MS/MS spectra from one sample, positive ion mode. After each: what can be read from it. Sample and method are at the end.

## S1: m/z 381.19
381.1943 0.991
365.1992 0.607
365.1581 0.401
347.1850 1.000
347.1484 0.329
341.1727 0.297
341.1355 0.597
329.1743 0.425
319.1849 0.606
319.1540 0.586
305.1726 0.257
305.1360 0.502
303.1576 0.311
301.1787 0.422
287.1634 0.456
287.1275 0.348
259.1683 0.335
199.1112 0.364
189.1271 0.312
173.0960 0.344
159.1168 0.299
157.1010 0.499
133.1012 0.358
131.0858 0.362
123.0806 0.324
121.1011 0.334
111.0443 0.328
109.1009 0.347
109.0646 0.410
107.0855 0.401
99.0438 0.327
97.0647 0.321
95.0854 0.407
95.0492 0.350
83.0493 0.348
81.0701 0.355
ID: Low-mass fragments fit 159.1168 C12H15+, 157.1010 C12H13+, 133.1012 C10H13+, 131.0858 C10H11+, 121.1011 C9H13+, 109.1009 C8H13+, 107.0855 C8H11+, 95.0854 C7H11+, 81.0701 C6H9+. Eluted at 7.7 min.

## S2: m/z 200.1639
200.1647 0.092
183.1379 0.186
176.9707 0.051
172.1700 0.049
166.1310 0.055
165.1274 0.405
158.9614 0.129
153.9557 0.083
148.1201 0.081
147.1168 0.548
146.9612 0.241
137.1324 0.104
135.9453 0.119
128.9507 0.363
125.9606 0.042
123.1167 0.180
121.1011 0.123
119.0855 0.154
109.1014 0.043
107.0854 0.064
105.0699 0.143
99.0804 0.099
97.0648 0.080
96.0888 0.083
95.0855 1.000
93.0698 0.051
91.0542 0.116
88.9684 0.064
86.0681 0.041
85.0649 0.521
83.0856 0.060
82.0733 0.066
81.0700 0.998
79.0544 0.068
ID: Low-mass fragments fit 137.1324 C10H17+, 123.1167 C9H15+, 95.0855 C7H11+, 83.0856 C6H11+, 81.0700 C6H9+. Eluted at 7.7 min.

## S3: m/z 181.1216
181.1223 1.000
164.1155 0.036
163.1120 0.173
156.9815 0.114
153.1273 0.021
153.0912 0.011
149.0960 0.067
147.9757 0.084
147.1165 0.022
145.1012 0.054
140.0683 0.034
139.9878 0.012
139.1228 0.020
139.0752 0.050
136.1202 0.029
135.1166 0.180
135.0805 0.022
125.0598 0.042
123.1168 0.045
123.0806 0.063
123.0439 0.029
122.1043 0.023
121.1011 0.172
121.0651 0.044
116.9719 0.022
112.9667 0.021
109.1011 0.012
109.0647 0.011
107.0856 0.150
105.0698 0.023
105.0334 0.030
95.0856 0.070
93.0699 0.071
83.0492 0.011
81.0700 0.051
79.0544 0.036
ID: Low-mass fragments fit 147.1165 C11H15+, 139.1228 C8H15N2+, 135.1166 C10H15+, 123.1168 C9H15+, 121.1011 C9H13+, 109.1011 C8H13+, 107.0856 C8H11+, 105.0698 C8H9+, 95.0856 C7H11+, 93.0699 C7H9+, 81.0700 C6H9+, 79.0544 C6H7+. Eluted at 7.7 min.

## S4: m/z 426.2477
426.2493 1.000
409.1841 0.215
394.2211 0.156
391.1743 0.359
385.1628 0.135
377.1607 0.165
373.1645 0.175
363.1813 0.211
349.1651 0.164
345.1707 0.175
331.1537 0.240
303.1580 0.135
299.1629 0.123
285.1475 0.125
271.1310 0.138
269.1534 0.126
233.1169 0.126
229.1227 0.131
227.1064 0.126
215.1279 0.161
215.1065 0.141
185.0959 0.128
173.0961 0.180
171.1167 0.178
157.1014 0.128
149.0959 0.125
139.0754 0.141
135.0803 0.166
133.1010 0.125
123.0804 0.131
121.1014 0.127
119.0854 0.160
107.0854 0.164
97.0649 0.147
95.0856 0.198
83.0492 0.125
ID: Low-mass fragments fit 171.1167 C13H15+, 157.1014 C12H13+, 133.1010 C10H13+, 121.1014 C9H13+, 119.0854 C9H11+, 107.0854 C8H11+, 95.0856 C7H11+. Eluted at 7.0 min.

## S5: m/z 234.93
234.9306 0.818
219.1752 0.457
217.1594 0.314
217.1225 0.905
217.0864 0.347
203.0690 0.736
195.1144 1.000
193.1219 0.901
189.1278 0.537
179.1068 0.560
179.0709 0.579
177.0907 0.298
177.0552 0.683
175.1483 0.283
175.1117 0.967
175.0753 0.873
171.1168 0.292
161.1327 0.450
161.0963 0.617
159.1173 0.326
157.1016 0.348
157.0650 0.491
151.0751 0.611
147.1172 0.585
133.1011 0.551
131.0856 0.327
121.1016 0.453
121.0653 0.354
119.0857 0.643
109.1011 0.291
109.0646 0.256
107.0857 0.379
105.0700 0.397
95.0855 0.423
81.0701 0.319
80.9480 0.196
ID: No confident match or formula. Eluted at 7.5 min.

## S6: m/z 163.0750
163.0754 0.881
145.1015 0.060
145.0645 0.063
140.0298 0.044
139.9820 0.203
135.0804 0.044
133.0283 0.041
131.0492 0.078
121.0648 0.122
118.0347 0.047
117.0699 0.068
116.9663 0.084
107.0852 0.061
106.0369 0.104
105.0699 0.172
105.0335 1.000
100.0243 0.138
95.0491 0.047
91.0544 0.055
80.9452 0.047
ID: Low-mass fragments fit 117.0699 C9H9+, 107.0852 C8H11+, 105.0699 C8H9+, 91.0544 C7H7+. Eluted at 7.6 min.

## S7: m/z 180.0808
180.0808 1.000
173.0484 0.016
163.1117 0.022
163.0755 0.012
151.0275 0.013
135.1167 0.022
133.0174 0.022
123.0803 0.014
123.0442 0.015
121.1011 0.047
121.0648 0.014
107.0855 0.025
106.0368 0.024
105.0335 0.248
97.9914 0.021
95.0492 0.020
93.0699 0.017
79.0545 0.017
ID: Unassigned. Eluted at 7.5 min.

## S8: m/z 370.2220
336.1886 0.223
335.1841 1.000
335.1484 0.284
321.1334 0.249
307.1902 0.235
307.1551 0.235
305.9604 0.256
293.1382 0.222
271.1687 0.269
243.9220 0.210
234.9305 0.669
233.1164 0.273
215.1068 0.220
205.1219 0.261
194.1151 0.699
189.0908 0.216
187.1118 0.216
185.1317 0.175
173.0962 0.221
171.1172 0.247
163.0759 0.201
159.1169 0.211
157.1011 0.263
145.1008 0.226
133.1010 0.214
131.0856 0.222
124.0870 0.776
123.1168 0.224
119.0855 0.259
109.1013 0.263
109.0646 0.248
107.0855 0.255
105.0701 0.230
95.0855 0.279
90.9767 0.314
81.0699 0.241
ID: Low-mass fragments fit 171.1172 C13H15+, 159.1169 C12H15+, 157.1011 C12H13+, 145.1008 C11H13+, 133.1010 C10H13+, 131.0856 C10H11+, 123.1168 C9H15+, 119.0855 C9H11+, 109.1013 C8H13+, 107.0855 C8H11+, 105.0701 C8H9+, 95.0855 C7H11+, 81.0699 C6H9+. Eluted at 7.5 min.

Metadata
Source given for the study: environmental samples
Mass spectrometer: Q Exactive
Preparation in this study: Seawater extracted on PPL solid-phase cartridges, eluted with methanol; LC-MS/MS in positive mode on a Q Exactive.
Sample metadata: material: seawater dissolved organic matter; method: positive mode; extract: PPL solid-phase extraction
Title: Marine DOM Hawaii K-Bay Survey
